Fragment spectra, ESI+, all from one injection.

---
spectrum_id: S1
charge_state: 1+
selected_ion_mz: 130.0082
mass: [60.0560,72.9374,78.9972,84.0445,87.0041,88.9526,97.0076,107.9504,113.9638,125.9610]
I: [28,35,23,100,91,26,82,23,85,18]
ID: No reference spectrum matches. No formula scored well. Eluted at 2.0 min.

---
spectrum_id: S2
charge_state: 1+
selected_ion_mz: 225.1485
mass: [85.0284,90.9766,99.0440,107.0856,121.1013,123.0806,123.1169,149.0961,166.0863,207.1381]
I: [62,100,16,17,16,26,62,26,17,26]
assignment: ["C4H5O2+",null,"C5H7O2+","C8H11+","C9H13+","C8H11O+","C9H15+","C10H13O+ (C3H8O2 lost)",null,"C13H19O2+ (H2O lost)"]
ID: Ion C13H21O3+, likely [M+H]+ of C13H20O3; structure open. Eluted at 2.3 min.

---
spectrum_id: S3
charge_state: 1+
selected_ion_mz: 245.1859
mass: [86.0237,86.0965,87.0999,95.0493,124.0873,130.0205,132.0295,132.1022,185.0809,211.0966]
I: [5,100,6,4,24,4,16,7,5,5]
assignment: ["C3H4NO2+","C5H12N+",null,"C6H7O+",null,null,null,"C6H14NO2+",null,null]
ID: [M+H]+ of C12H24N2O3; probably Leucylleucine, CC(C)CC(N)C(=O)NC(CC(C)C)C(=O)O or a near isomer. Eluted at 2.0 min.
Structure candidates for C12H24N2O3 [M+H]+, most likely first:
- Leucylleucine, CC(C)CC(N)C(=O)NC(CC(C)C)C(=O)O: 50%
- H-Leu-Ile-OH, CCC(C)C(NC(=O)C(N)CC(C)C)C(=O)O: 5%
- H-Ile-Leu-OH, CCC(C)C(N)C(=O)NC(CC(C)C)C(=O)O: 4%
- Isoleucylisoleucine, CCC(C)C(N)C(=O)NC(C(=O)O)C(C)CC: 3%
- something else: 38%

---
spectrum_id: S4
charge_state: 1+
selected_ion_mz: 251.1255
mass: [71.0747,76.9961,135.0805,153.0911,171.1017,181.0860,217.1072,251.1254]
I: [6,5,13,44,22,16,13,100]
assignment: [null,null,"C9H11O+","C9H13O2+ (C3H7NaO2 lost)","C9H15O3+ (C3H5NaO lost)","C10H13O3+ (C2H7NaO lost)",null,"C12H20NaO4+ precursor"]
ID: Ion C12H20NaO4+, likely [M+Na]+ of C12H20O4; structure open. Another ion of the same compound would help confirm this. Eluted at 2.1 min.

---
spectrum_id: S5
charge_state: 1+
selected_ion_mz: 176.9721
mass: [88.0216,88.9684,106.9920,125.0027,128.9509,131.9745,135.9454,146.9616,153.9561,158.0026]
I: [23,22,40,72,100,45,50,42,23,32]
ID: Likely inorganic or metal-containing ion. Eluted at 2.1 min.

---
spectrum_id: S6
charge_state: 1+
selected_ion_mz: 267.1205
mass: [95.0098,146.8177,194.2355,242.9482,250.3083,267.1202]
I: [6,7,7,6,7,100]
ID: Tentative composition C12H20NaO5+. A better scan would help confirm this. Eluted at 2.2 min.

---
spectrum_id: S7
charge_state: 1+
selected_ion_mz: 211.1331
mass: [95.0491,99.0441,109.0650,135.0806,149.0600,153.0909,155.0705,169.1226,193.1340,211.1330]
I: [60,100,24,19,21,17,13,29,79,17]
assignment: ["C6H7O+","C5H7O2+","C7H9O+","C9H11O+ (C3H8O2 lost)","C9H9O2+ (C3H10O lost)","C9H13O2+ (C3H6O lost)","C8H11O3+ (C4H8 lost)","C10H17O2+ (C2H2O lost)",null,"C12H19O3+ precursor"]
ID: Ion C12H19O3+, likely [M+H]+ of C12H18O3; structure open. Eluted at 2.1 min.

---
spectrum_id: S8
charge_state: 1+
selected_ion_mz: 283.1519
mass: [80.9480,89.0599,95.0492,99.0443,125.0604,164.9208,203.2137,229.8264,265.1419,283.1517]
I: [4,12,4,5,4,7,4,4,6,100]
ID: Tentative composition C13H24NaO5+. A better scan would help confirm this. Eluted at 2.2 min.

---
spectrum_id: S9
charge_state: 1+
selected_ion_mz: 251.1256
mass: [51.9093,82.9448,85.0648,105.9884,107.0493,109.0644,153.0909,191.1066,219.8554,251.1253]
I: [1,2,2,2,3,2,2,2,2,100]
assignment: [null,null,"C5H9O+",null,"C7H7O+","C7H9O+","C9H13O2+ (C3H7NaO2 lost)","C12H15O2+ (H5NaO2 lost)",null,"C12H20NaO4+ precursor"]
ID: Tentative composition C12H20NaO4+. Eluted at 2.3 min.
Structure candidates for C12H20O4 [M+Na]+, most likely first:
- methyl 3-(1,4-dioxaspiro[4.5]decan-6-yl)propanoate, COC(=O)CCC1CCCCC12OCCO2: 20%
- something else: 80%

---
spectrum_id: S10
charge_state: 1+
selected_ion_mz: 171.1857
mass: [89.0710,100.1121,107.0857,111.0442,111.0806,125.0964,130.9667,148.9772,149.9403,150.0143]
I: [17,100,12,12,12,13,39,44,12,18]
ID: Ion C10H23N2+, likely [M+H]+ of C10H22N2; structure open. Much of the strong signal is not assigned to this ion. Eluted at 2.1 min.

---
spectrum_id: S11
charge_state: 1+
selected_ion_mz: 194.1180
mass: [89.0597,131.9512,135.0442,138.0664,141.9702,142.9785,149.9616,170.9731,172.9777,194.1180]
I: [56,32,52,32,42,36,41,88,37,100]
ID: Tentative composition C11H16NO2+. The call may need more than this one scan. Much of the strong signal is not assigned to this ion. Eluted at 2.1 min.

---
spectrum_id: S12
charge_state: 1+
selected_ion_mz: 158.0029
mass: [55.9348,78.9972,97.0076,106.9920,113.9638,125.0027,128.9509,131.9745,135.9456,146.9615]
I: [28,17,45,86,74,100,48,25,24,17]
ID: Probably not a sample metabolite as such: iron adduct ion, FeC5H10O2+. A better scan would help confirm this. Eluted at 2.1 min.

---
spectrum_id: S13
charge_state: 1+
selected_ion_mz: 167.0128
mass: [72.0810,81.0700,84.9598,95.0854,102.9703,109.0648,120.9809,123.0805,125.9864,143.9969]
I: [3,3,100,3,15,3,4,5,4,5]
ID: Likely inorganic or metal-containing ion. Eluted at 2.2 min.

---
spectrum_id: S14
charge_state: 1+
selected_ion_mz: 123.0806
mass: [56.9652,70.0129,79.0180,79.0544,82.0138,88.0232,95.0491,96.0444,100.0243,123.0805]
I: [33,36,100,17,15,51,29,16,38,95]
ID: Ion C8H11O+, likely [M+H]+ of C8H10O; structure open. Eluted at 2.1 min.

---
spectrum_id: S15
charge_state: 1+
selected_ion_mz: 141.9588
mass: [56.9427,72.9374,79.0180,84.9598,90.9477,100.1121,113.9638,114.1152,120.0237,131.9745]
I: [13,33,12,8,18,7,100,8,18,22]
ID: Likely inorganic or metal-containing ion. Eluted at 2.2 min.

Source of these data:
Source: Homo sapiens
Mass spectrometer: Q Exactive
Clinical group: schizophrenia
Material: stool
Method: positive mode, Q Exactive
Study: Schizophrenia and aging study
